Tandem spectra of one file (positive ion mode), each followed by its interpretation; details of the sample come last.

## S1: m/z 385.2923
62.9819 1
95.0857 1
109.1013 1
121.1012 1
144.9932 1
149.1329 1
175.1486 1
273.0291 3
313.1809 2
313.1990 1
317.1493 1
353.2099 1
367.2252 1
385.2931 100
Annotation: Composition C20H42NaO5+; not identified further. This ion alone may not settle the call. RT 1212 s.

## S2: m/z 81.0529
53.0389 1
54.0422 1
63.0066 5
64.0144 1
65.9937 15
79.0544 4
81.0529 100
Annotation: Best ion formula, uncertain: C5H6N+. What was isolated is the M+1 isotope of that ion. RT 1213 s.

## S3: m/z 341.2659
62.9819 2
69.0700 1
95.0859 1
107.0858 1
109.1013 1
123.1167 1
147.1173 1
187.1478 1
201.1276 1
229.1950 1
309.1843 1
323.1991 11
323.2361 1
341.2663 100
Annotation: Composition C18H38NaO4+; not identified further. This ion alone may not settle the call. RT 1214 s.

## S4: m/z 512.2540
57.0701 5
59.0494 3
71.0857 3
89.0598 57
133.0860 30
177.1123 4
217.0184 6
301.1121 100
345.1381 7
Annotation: Small ions: 133.0860 C6H13O3+, 89.0598 C4H9O2+. Possible markers: 133.0860 (polyethylene glycol unit), 89.0598 (polyethylene glycol unit). No confident formula. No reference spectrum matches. RT 1216 s.

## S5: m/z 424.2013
57.0702 12 C4H9+
85.1013 4
89.0598 83
133.0861 24
148.0042 5
207.2169 6
217.0186 6 C10H11Cl2O+
301.1122 100
345.1382 7 C18H27Cl2O2+ (C2H9NO2 lost)
Annotation: C20H36Cl2NO4+; most likely C20H32Cl2O4 as [M+NH4]+. No structure assigned. Confidence 0.78. RT 1216 s.
Chance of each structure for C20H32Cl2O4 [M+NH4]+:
0.15 CC(C)(C)CC(C)(C)c1cc(Cl)c(OCCOCCOCCO)c(Cl)c1 (in silico)
0.03 CCCCCCCCc1cc(Cl)c(OCCOCCOCCO)c(Cl)c1 (in silico)
0.82 not listed

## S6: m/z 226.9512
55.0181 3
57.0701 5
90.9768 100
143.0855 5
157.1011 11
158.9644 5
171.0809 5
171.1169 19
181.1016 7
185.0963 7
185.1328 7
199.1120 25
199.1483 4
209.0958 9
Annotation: Likely salt cluster ion: C3HO4F3Na3+. Confidence 0.97. RT 1216 s.

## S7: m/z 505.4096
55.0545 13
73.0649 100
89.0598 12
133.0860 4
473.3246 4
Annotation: Ranked ion formulas (unconfirmed): C28H57O7+ (53% of fragment height). If right, neutral C28H56O7, [M+H]+. If C28H57O7+: fragment formulas: 73.0649 C4H9O+, 55.0545 C4H7+. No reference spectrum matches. RT 1216 s.

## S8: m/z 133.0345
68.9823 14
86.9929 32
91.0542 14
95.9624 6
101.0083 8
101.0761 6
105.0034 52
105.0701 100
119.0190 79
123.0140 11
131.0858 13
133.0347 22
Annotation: Likely magnesium adduct ion: MgC3H9O4+. Confidence 0.83. RT 1217 s.

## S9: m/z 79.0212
61.0109 22 C2H5S+ (H2O lost)
62.0187 5
62.9901 2
63.9979 64
79.0213 100 precursor
Annotation: Best structure, with high confidence: Dimethyl sulfoxide, C[S+](C)[O-] (C2H6OS, [M+H]+). Confidence 0.90. RT 1218 s.
Chance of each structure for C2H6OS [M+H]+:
0.90 Dimethyl sulfoxide, C[S+](C)[O-]
0.10 not listed

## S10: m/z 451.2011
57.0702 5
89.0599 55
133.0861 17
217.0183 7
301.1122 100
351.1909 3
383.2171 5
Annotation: Small ions: 133.0861 C6H13O3+, 89.0599 C4H9O2+, 57.0702 C4H9+. Possible markers: 133.0861 (polyethylene glycol unit), 89.0599 (polyethylene glycol unit). Ranked ion formulas (unconfirmed): C21H31N4O5S+ (88% of fragment height). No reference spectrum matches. RT 1219 s.

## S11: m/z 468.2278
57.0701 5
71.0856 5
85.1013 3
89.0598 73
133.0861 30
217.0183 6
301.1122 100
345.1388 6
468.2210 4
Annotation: Small ions: 133.0861 C6H13O3+, 89.0598 C4H9O2+, 57.0701 C4H9+. Possible markers: 133.0861 (polyethylene glycol unit), 89.0598 (polyethylene glycol unit). No confident formula. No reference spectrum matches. RT 1219 s.

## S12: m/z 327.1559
62.9818 3
81.0699 3 C6H9+
89.0598 3
95.0857 3 C7H11+
133.1013 3 C10H13+
159.1170 2 C12H15+
173.1328 3 C13H17+
185.1324 4 C14H17+
253.1952 2
255.1570 6
281.2256 4
309.1838 6
309.2207 4
327.1566 100 precursor
Annotation: Best ion formula, uncertain: C18H24NaO4+. Confidence 0.69. RT 1219 s.
Chance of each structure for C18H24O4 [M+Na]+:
0.34 Estetrol, CC12CCC3c4ccc(O)cc4CCC3C1C(O)C(O)C2O
0.66 not listed

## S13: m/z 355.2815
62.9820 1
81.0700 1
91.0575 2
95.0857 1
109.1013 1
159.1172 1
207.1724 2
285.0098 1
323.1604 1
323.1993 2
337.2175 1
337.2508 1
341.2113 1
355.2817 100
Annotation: Best ion formula, uncertain: C19H40NaO4+. This ion alone may not settle the call. RT 1219 s.

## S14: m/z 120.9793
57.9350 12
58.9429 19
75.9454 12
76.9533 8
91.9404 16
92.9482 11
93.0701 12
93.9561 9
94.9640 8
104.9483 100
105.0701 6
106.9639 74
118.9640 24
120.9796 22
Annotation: Likely inorganic or metal-containing ion. Confidence 0.80. RT 1221 s.

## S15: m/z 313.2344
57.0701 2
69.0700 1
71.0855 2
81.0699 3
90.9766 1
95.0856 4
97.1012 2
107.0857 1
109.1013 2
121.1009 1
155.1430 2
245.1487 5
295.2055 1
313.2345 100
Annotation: Small ions: 109.1013 C8H13+, 107.0857 C8H11+, 97.1012 C7H13+, 95.0856 C7H11+, 81.0699 C6H9+, 71.0855 C5H11+, 69.0700 C5H9+, 57.0701 C4H9+. No confident formula. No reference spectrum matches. RT 1221 s.

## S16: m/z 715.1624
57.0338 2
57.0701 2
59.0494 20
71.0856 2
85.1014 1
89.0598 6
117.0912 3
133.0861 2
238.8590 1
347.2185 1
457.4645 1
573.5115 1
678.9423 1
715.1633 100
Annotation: Small ions: 133.0861 C6H13O3+, 117.0912 C6H13O2+, 89.0598 C4H9O2+, 71.0856 C5H11+, 59.0494 C3H7O+, 57.0701 C4H9+, 57.0338 C3H5O+. Possible markers: 89.0598 (polyethylene glycol unit). Ranked ion formulas (unconfirmed): C32H31N2O17+ (69% of fragment height). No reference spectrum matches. RT 1222 s.

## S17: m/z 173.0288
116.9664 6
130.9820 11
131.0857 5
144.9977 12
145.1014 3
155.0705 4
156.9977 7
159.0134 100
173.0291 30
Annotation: Mass differences fit C2H4 to 144.9977, C3H6 to 130.9820. No confident formula. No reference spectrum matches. RT 1225 s.

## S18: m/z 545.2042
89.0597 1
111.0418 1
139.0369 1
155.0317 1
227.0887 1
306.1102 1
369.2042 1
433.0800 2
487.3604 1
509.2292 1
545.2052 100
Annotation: Mass differences fit HCl to 509.2292. Small ions: 89.0597 C4H9O2+. Possible markers: 89.0597 (polyethylene glycol unit). No confident formula. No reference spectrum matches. RT 1225 s.

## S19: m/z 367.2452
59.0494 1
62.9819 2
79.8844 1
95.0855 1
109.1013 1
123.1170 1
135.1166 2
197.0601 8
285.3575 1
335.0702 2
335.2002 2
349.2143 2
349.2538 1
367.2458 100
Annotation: Small ions: 135.1166 C10H15+, 123.1170 C9H15+, 109.1013 C8H13+, 95.0855 C7H11+, 59.0494 C3H7O+. No confident formula. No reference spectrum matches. RT 1226 s.

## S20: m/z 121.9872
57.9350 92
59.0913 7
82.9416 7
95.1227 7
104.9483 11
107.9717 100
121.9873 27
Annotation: Likely inorganic or metal-containing ion. Confidence 0.80. RT 1228 s.

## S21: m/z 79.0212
61.0109 22 C2H5S+ (H2O lost)
62.0187 5
62.9901 2
63.9979 65
79.0213 100 precursor
Annotation: Best structure, with high confidence: Dimethyl sulfoxide, C[S+](C)[O-] (C2H6OS, [M+H]+). Confidence 0.90. RT 1229 s.
Chance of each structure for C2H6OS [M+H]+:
0.90 Dimethyl sulfoxide, C[S+](C)[O-]
0.10 not listed

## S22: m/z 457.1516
73.0283 1 C3H5O2+
208.8016 1
345.0274 2 C16H10ClN2O5+
399.3087 2
457.1525 100 precursor
Annotation: Best ion formula, uncertain: C24H26ClN2O5+. Confidence 0.60. RT 1229 s.
Chance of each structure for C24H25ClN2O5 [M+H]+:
0.04 CCCCCCCCOc1ccc(C=C2N=C(c3ccc(Cl)c([N+](=O)[O-])c3)OC2=O)cc1
0.03 CCCCCCCCOc1ccc(C=C2N=C(c3cc(Cl)cc([N+](=O)[O-])c3)OC2=O)cc1
0.03 CCCCCCCCOc1ccc(C=C2N=C(c3ccc([N+](=O)[O-])cc3Cl)OC2=O)cc1
0.90 not listed

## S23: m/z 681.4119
89.0597 4
109.1014 12 C8H13+
433.2500 4 C30H34NaO+
435.2491 4
449.2817 18 C31H38NaO+
467.2927 16 C31H40NaO2+
509.3033 11 C33H42NaO3+
527.3140 41
529.3276 4 C33H46NaO4+
589.3492 7 C35H50NaO6+ (C7H8 lost)
603.3819 54
621.3923 34 C40H54NaO4+ (C2H4O2 lost)
663.4022 11 C42H56NaO5+ (H2O lost)
681.4120 100 precursor
Annotation: [M+Na]+ of C42H58O6; best candidate, uncertain: Fucoxanthin, CC(=O)OC1CC(C)(C)C(=C=CC(C)=CC=CC(C)=CC=CC=C(C)C=CC=C(C)C(=O)CC23OC2(C)CC(O)CC3(C)C)C(C)(O)C1. Confidence 0.57. RT 1230 s.
Chance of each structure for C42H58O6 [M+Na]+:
0.57 Fucoxanthin, CC(=O)OC1CC(C)(C)C(=C=CC(C)=CC=CC(C)=CC=CC=C(C)C=CC=C(C)C(=O)CC23OC2(C)CC(O)CC3(C)C)C(C)(O)C1
0.43 not listed

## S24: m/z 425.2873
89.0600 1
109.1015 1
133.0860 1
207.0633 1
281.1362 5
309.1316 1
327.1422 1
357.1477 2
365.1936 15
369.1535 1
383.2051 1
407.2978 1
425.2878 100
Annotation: Best ion formula, uncertain: C22H42NaO6+. This ion alone may not settle the call. RT 1233 s.

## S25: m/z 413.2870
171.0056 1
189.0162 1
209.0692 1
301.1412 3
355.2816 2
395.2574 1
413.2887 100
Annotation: Composition C21H42NaO6+; not identified further. This ion alone may not settle the call. RT 1233 s.

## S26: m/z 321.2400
69.0699 6 C5H9+
81.0699 6 C6H9+
83.0857 4 C6H11+
95.0856 6 C7H11+
97.1014 4 C7H13+
107.0859 4 C8H11+
109.1017 5 C8H13+
121.1013 4 C9H13+
123.0807 4 C8H11O+
151.1121 8 C10H15O+
179.1435 11 C12H19O+
265.1801 7
303.2309 6 C18H32NaO2+ (H2O lost)
321.2419 100 precursor
Annotation: Best ion formula, uncertain: C18H34NaO3+. The call may need more than this one scan. Confidence 0.57. RT 1233 s.

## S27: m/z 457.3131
62.9819 1
89.0599 1 C4H9O2+
109.1013 1 C8H13+
275.1104 1 C10H20NaO7+
399.3079 3 C21H44NaO5+ (C2H2O2 lost)
425.2702 1
457.3143 100 precursor
Annotation: Best ion formula, uncertain: C23H46NaO7+. Confidence 0.52. RT 1233 s.
Chance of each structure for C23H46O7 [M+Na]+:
0.34 CCCCCCCCCCCCCOCCOCCOCCOCCOCC(=O)O
0.66 not listed

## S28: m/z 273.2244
55.0545 100 C4H7+
57.0701 73 C4H9+
62.9901 19 CH3OS+
69.0701 9 C5H9+
71.0857 63 C5H11+
85.1013 33 C6H13+
87.0265 10 C4H7S+
105.0371 31 C4H9OS+
105.0701 6
157.1014 8
213.1276 10
219.1780 22 C12H27OS+ (C4H6 lost)
255.1743 22
273.2238 53 precursor
Annotation: C16H33OS+; most likely C16H32OS as [M+H]+. No structure assigned. Confidence 0.79. RT 1234 s.

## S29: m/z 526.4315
57.0702 36 C4H9+
69.0700 3
71.0857 46 C5H11+
85.1014 34 C6H13+
87.0441 5 C4H7O2+
89.0599 100
99.1169 4
111.1170 4
113.1326 5 C8H17+
117.0913 3
133.0861 60
177.1125 11
Annotation: [M+NH4]+ of C27H56O8; a weak lead is CCCCCCCCCCCCCOCCOCCOCCOCCOCCOCCOCCO or something close to it. Confidence 0.69. RT 1234 s.
Chance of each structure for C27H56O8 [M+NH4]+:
0.69 CCCCCCCCCCCCCOCCOCCOCCOCCOCCOCCOCCO
0.04 CC(C)CCCCCCCCCCOCCOCCOCCOCCOCCOCCOCCO
0.27 not listed

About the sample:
Acquired on: Q Exactive HF
Study design: Surface water samples from Luxembourgish rivers were collected roughly every four weeks and concentrated by solid-phase extraction. Extracts were screened for pharmaceuticals and their transformation products by non-target LC-HRMS. The design allows comparison of sampling year and month.
Preparation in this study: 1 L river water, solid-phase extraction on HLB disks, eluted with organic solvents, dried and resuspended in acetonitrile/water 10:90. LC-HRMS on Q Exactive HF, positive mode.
Run details: method: LC-HRMS Q Exactive HF, positive mode; extract: solid-phase extraction (HLB disk), acetonitrile/water 10:90; material: river surface water; setting: river, Luxembourg monitoring
Data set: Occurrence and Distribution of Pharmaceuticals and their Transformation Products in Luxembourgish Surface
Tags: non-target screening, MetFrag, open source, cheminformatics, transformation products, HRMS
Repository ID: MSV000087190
